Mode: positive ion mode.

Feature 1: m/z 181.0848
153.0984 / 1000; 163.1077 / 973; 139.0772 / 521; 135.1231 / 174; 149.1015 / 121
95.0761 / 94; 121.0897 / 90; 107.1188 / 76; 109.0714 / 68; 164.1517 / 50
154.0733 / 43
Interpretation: Best ion formula, uncertain: C10H13O3+. This scan alone may not settle the call. Some main peaks are unassigned, so the spectrum may be mixed. Retention 676 s.

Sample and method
Sample origin: Homo sapiens
Mass spectrometer: LTQ Orbitrap Velos (Thermo Scientific)
Material: maternal plasma
Project: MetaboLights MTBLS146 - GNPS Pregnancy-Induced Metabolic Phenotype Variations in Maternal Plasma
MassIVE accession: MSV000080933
